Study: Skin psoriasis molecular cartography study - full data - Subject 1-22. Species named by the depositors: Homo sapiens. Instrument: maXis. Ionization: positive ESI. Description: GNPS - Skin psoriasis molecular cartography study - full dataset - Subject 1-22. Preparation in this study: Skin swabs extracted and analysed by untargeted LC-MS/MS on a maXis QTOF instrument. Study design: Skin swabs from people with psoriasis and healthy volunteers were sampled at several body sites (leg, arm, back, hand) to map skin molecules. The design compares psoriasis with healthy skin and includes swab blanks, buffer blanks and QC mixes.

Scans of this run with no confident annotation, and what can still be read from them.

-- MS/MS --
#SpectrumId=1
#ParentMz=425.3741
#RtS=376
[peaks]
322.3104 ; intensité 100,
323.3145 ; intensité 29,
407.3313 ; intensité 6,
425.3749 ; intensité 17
Tentatively CCCCCCCCC=CCCCCCCCC(=O)NCCC[N+](C)(C)CC(=O)[O-] or a related isomer (C25H48N2O3, [M+H]+).
Peaks: 322.3104: C21H40NO+; 425.3749: C25H49N2O3+ (precursor)
Ranked candidates for C25H48N2O3 [M+H]+: CCCCCCCCC=CCCCCCCCC(=O)NCCC[N+](C)(C)CC(=O)[O-], p=66%; none of these, p=34%

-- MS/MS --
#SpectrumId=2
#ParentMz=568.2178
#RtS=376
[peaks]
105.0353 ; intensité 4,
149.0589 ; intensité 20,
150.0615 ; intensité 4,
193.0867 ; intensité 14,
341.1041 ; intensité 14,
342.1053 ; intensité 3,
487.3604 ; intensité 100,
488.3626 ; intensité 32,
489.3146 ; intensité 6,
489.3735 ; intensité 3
The ion is C30H34NO10+. A better scan would help confirm this. Much of the strong signal is not assigned to this ion.

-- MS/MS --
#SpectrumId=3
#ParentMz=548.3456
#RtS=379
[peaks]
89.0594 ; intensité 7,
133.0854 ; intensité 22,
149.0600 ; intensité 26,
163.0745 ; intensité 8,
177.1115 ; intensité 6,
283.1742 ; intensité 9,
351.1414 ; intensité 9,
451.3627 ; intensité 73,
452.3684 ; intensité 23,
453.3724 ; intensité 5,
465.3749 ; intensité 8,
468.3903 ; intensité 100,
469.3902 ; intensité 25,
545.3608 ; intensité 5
Best ion formula, uncertain: C24H54NO10S+.
